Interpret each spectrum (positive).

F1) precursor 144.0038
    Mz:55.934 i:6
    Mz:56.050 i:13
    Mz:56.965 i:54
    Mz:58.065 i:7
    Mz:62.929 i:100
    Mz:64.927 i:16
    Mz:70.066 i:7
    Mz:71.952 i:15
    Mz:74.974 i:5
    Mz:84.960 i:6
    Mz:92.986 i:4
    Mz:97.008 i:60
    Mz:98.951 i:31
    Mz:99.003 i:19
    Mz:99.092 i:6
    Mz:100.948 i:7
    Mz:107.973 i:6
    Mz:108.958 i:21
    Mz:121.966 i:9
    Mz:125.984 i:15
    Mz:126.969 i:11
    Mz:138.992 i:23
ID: Reads as inorganic or metal-containing ion. (p = 0.80). Retention time: 5.3 min.

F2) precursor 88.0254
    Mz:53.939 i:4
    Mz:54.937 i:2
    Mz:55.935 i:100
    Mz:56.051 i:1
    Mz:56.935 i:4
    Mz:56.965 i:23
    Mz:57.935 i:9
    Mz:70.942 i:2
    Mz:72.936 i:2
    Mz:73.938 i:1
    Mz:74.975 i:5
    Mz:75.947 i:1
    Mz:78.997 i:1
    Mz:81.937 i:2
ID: Reads as inorganic or metal-containing ion. (p = 0.80). Retention time: 5.4 min.

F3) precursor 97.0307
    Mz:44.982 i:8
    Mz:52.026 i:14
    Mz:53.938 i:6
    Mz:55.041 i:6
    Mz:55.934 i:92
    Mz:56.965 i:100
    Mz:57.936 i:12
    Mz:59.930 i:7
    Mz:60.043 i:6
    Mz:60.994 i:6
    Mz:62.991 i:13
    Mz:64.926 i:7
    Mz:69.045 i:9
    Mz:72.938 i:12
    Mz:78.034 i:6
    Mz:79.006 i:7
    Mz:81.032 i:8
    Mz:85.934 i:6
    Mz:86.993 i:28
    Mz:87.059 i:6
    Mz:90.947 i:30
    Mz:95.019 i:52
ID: Ion formula probably C2H9O2S+. Another ion of the same compound would help confirm this. Much of the strong signal is not assigned to this ion. Retention time: 5.4 min.

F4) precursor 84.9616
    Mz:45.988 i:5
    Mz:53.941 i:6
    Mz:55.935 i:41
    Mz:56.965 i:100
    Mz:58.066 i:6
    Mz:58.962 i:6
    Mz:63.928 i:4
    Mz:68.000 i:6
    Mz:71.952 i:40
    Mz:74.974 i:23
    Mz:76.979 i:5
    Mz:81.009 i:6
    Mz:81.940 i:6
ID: Reads as inorganic or metal-containing ion. (p = 0.80). Retention time: 5.5 min.

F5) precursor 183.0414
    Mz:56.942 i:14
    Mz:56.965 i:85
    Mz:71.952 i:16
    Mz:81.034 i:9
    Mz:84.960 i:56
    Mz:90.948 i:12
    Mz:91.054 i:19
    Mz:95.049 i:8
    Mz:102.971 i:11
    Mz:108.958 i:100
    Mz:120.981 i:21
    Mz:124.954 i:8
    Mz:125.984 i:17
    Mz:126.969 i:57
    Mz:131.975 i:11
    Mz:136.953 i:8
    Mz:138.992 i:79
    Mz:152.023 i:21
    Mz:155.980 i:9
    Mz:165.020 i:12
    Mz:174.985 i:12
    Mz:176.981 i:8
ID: Likely calcium adduct ion: CaC4H12N2O2Na+. (p = 0.86). Retention time: 5.9 min.

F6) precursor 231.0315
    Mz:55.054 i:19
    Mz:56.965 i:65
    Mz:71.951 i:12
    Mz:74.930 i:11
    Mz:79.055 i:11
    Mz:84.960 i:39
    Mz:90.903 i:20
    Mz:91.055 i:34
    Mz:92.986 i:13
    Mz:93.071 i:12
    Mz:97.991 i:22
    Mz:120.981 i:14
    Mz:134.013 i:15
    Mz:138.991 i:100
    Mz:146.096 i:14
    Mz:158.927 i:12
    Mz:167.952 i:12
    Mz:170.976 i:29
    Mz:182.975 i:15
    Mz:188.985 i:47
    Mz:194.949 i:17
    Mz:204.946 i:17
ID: Reads as inorganic or metal-containing ion. (p = 0.80). Retention time: 5.9 min.

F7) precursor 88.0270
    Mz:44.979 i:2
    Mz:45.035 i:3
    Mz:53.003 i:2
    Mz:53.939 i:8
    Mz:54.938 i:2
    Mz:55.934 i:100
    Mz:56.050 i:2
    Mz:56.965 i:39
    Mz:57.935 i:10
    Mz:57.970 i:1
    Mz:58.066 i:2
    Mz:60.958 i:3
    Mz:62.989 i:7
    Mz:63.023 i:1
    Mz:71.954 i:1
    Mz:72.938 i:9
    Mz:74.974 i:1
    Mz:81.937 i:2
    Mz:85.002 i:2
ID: Reads as inorganic or metal-containing ion. (p = 0.80). Retention time: 5.9 min.

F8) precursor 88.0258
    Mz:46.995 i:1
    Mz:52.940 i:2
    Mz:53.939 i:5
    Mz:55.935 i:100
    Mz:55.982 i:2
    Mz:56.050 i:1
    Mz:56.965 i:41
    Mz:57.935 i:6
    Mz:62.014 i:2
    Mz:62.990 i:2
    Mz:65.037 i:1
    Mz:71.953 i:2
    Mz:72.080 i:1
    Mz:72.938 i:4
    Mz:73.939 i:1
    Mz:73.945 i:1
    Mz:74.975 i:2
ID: Reads as inorganic or metal-containing ion. (p = 0.80). Retention time: 6.6 min.

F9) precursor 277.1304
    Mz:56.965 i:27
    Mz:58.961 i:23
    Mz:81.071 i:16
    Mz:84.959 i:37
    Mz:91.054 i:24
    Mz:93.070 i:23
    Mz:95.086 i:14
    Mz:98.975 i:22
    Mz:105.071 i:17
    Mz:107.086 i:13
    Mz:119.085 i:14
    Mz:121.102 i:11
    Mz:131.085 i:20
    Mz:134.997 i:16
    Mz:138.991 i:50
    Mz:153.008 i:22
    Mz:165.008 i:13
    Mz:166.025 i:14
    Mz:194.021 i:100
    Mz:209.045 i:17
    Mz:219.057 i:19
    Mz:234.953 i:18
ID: Likely calcium adduct ion: CaC11H25O5+. (p = 0.59). Retention time: 6.7 min.

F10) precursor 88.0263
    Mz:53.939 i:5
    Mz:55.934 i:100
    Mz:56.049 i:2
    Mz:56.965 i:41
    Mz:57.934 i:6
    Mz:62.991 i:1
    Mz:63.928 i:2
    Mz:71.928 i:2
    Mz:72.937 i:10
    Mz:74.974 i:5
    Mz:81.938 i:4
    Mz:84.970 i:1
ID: Reads as inorganic or metal-containing ion. (p = 0.80). Retention time: 6.8 min.

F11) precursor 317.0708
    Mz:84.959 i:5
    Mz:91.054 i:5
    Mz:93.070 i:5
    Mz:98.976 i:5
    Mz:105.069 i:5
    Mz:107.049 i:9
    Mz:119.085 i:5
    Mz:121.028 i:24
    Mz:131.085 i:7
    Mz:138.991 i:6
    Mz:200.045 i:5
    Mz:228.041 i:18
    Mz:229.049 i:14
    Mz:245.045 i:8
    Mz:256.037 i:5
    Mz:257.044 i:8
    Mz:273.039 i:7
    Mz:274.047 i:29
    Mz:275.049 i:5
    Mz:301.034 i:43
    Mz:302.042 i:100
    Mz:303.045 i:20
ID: Reads as metal adduct ion. (p = 0.53). Retention time: 7.3 min.

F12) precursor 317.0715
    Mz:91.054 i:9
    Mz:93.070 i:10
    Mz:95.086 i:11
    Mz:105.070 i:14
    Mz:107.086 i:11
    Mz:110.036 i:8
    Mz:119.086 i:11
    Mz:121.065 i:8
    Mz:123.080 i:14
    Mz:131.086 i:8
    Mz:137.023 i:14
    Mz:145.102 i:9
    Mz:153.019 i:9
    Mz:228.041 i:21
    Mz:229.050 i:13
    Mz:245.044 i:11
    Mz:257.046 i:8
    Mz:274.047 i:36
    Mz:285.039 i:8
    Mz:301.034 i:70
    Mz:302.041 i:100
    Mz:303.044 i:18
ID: Reads as metal adduct ion. (p = 0.53). Retention time: 7.7 min.

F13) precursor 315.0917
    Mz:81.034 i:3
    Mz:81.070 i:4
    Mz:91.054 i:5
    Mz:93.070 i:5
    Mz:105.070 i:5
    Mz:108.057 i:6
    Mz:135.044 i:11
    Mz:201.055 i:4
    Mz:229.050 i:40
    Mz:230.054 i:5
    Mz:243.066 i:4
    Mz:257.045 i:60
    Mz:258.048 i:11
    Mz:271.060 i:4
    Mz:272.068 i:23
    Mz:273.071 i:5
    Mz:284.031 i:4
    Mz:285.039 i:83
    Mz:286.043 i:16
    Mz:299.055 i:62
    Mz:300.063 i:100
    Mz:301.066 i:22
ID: Reads as metal adduct ion. (p = 0.62). Retention time: 9.3 min.

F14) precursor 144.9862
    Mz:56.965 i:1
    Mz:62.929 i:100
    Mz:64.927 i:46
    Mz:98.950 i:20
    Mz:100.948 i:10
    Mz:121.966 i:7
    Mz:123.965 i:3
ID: Reads as inorganic or metal-containing ion. (p = 0.80). Retention time: 11.0 min.

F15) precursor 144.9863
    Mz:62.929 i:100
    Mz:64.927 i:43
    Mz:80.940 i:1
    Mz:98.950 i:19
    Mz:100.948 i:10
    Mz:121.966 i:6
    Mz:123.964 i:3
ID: Reads as inorganic or metal-containing ion. (p = 0.80). Retention time: 11.9 min.

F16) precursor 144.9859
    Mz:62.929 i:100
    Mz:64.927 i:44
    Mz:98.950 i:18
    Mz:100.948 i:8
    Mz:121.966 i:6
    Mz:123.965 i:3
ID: Reads as inorganic or metal-containing ion. (p = 0.80). Retention time: 12.1 min.

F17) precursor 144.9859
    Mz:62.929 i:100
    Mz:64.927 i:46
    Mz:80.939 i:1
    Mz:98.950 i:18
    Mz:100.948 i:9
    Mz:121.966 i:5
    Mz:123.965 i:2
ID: Reads as inorganic or metal-containing ion. (p = 0.80). Retention time: 12.3 min.

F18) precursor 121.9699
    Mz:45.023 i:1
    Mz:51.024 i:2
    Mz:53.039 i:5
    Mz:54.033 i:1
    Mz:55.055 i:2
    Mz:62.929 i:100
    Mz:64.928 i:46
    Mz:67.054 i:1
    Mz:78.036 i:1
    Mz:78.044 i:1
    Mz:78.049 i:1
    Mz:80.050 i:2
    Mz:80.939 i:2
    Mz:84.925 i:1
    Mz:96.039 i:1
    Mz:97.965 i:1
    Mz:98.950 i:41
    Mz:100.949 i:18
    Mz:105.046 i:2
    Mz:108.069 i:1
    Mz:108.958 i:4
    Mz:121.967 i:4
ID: Reads as inorganic or metal-containing ion. (p = 0.80). Retention time: 12.3 min.

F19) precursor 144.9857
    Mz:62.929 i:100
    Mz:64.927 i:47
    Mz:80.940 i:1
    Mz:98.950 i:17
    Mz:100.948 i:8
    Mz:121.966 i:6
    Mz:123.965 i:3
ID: Reads as inorganic or metal-containing ion. (p = 0.80). Retention time: 12.4 min.

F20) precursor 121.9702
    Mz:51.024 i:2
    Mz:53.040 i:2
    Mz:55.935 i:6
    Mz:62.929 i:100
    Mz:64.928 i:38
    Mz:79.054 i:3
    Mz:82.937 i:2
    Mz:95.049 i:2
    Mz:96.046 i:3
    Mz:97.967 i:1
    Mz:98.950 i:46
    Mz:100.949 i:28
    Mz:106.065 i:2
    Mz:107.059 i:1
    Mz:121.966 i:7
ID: Reads as inorganic or metal-containing ion. (p = 0.80). Retention time: 12.5 min.

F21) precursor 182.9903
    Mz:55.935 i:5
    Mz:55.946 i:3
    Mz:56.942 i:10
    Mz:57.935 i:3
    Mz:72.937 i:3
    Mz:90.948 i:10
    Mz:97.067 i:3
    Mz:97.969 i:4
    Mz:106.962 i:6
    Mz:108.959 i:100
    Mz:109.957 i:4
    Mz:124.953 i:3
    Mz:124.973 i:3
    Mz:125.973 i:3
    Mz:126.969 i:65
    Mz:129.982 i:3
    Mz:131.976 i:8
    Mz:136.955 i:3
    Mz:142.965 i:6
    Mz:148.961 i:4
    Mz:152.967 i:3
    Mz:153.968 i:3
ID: Reads as inorganic or metal-containing ion. (p = 0.80). Retention time: 12.9 min.

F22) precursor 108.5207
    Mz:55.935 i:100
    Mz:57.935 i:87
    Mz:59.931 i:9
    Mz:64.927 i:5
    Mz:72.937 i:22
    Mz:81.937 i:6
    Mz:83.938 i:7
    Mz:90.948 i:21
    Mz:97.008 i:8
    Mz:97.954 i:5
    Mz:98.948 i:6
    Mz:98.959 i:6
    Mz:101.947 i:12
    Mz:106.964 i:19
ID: Reads as inorganic or metal-containing ion. (p = 0.80). Retention time: 14.2 min.

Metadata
Organism: Psiadia dentata
Study design: Leaves of the endemic Reunion Island plant Psiadia dentata were extracted with ethyl acetate and fractionated into isohexane and methanolic fractions. Fractions were profiled by UHPLC-QTOF MS/MS for molecular networking and dereplication of flavonoids, coumarins and diterpenoids.
This injection: material: leaves; method: MS/MS collision energy 40 eV, positive mode
Data set: LC-MS/MS analysis of Psiadia dentata from Reunion Island
Keywords: Psiadia, dentata, Reunion
